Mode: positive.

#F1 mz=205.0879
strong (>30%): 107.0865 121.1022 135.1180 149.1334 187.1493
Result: Ion formula C12H13O3+; adduct and structure open. This scan alone may not settle the call. RT 15.5 min.

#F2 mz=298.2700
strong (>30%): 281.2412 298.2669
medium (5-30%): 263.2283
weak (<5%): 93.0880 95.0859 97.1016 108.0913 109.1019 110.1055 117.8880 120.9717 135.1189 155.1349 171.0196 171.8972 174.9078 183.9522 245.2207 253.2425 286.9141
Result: Small ions: 97.1016 C7H13+, 95.0859 C7H11+. RT 16.0 min.

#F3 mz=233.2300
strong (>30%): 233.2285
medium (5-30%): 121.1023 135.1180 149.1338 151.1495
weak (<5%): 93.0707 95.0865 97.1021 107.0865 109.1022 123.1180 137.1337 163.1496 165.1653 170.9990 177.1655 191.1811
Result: No annotation. RT 16.0 min.

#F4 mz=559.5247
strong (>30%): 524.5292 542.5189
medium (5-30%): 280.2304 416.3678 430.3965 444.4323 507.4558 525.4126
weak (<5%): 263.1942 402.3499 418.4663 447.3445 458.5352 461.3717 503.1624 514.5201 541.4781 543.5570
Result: Best ion formula, uncertain: C36H67N2O2+. This scan alone may not settle the call. RT 16.1 min.

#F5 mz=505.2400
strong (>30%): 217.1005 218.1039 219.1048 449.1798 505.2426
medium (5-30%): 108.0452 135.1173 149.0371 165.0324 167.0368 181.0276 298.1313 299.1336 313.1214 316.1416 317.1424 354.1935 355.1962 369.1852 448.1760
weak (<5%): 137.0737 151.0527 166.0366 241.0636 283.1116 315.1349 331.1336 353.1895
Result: Small ions: 135.1173 C10H15+, 108.0452 C6H6NO+. RT 16.2 min.

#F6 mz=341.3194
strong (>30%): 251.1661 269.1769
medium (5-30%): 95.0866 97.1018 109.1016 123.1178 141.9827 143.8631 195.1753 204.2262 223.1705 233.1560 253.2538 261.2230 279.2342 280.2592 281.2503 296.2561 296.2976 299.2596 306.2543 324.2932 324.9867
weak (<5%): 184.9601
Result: Mass differences fit NH3 to 324.2932, CH3NO to 296.2976. Small ions: 123.1178 C9H15+, 109.1016 C8H13+, 97.1018 C7H13+, 95.0866 C7H11+. RT 16.3 min.

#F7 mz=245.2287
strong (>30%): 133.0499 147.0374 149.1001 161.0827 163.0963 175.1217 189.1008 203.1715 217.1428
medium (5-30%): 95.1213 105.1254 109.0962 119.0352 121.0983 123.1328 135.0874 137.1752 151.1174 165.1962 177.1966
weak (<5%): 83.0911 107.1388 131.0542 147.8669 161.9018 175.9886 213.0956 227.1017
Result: Ion formula C18H29+; adduct and structure open. This ion alone may not settle the call. Some main peaks are unassigned, so the spectrum may be mixed. RT 16.3 min.

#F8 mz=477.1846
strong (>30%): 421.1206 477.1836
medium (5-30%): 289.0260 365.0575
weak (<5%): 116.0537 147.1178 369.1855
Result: Tentative formulas, best first: C30H25N2O4+ (88% of fragment height); C22H29N4O6S+ (100% of fragment height). Mass differences fit C4H8 to 421.1206. RT 16.4 min.

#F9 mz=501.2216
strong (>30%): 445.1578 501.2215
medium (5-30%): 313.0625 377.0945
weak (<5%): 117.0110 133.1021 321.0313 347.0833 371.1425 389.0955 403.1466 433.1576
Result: Tentative formulas, best first: C33H29N2O3+ (93% of fragment height). Top candidate: [M+H]+ of C33H28N2O3. Under C33H29N2O3+: main product ions: 445.1578 C29H21N2O3+, 433.1576 C28H21N2O3+, 377.0945 C24H13N2O3+. Mass differences fit C4H8 to 445.1578. RT 16.5 min.

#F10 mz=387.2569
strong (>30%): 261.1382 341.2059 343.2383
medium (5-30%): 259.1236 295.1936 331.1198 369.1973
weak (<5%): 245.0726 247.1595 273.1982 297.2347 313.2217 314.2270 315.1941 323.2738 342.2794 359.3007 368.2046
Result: Ion formula C24H35O4+; adduct and structure open. This scan alone may not settle the call. Some main peaks are unassigned, so the spectrum may be mixed. RT 16.5 min.

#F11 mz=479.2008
strong (>30%): 117.0110 243.0202 [C6H13O6P2+] 417.1621 [C19H31O6P2+ (loss of C2H6O2)] 449.1889 [C20H35O7P2+ (loss of CH2O)]
medium (5-30%): 127.0163 [C2H8O4P+] 147.0218 [C5H8O3P+] 149.0373 [C5H10O3P+] 165.0326 [C5H10O4P+] 179.0483 [C6H12O4P+] 213.0093 [C5H11O5P2+] 273.0310 [C7H15O7P2+] 353.1904 [C19H30O4P+ (loss of C2H7O4P)] 361.0994 [C15H23O6P2+ (loss of C6H14O2)] 387.1523 [C18H29O5P2+ (loss of C3H8O3)] 423.1274
weak (<5%): 97.0060 97.1014 172.9785 197.0593 209.0589 210.9939 215.0844 267.1158 323.1811 [C18H28O3P+ (loss of C3H9O5P)] 331.0873 371.2029 422.1244 425.4398
Result: Best ion formula, uncertain: C21H37O8P2+. RT 16.5 min.

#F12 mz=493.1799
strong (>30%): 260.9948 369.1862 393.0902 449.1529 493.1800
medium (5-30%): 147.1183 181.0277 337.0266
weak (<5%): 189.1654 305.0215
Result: Tentative formulas, best first: C21H35O9P2+ (100% of fragment height); C26H31NaO6P+ (100% of fragment height). Small ions: 147.1183 C11H15+. RT 16.8 min.

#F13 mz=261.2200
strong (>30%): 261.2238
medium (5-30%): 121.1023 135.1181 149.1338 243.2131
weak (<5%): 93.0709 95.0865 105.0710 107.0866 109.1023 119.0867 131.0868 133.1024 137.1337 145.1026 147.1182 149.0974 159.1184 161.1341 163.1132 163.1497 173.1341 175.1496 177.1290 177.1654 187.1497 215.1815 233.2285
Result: Small ions: 137.1337 C10H17+, 109.1023 C8H13+, 95.0865 C7H11+. RT 16.9 min.

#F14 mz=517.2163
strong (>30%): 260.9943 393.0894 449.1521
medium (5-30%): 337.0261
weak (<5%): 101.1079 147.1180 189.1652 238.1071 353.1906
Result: Tentative formulas, best first: C25H33N4O6S+ (100% of fragment height). Mass differences fit C5H8 to 449.1521. RT 17.0 min.

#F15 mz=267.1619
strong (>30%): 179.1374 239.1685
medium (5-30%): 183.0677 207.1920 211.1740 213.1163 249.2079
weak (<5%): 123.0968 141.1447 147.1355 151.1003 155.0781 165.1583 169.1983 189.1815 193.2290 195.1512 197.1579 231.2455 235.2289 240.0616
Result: Ion formula C15H23O4+; adduct and structure open. This scan alone may not settle the call. Some main peaks are unassigned, so the spectrum may be mixed. RT 17.3 min.

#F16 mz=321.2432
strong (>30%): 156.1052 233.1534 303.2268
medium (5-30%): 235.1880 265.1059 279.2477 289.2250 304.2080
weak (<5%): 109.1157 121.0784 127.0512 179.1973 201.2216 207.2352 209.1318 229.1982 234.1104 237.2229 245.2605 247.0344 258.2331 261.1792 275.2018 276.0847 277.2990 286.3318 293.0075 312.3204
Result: Best ion formula, uncertain: C18H34NaO3+. RT 17.4 min.

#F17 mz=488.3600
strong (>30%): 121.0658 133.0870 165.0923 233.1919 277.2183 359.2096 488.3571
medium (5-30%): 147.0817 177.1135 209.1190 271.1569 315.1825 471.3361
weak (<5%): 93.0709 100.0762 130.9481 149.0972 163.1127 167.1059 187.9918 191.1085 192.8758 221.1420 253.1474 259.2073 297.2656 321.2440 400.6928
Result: Small ions: 133.0870 C6H13O3+, 121.0658 C8H9O+. Possible markers: 133.0870 (polyethylene glycol unit). RT 17.4 min.

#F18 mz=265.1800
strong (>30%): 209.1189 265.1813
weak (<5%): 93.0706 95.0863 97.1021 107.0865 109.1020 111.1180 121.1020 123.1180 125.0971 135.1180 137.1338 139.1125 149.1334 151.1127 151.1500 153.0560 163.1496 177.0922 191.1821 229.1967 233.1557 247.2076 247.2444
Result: Small ions: 153.0560 C8H9O3+, 109.1020 C8H13+, 95.0863 C7H11+. RT 17.7 min.

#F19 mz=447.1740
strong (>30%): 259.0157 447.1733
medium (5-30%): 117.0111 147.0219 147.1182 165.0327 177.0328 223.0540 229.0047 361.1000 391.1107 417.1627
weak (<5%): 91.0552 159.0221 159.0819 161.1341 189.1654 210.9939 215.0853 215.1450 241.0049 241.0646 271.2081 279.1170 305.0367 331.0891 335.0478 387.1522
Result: Tentative formulas, best first: C20H33O7P2+ (100% of fragment height). Mass differences fit CH2O to 417.1627, C4H8 to 391.1107. Small ions: 161.1341 C12H17+, 147.1182 C11H15+. RT 17.8 min.

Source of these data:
Organism: Mus musculus
MS platform: LTQ Orbitrap Velos
Preparation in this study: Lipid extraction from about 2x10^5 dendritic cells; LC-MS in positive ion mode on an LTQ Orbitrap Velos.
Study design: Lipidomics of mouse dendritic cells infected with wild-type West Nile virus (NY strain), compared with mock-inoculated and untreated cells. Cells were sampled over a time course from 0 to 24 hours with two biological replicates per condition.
Sample: material: dendritic cells; treatment: untreated; time: 0 h; method: lipidomics, positive mode, LTQ Orbitrap Velos
Title: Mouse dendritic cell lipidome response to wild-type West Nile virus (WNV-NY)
Tags: omics, proteomics, West Nile virus
MassIVE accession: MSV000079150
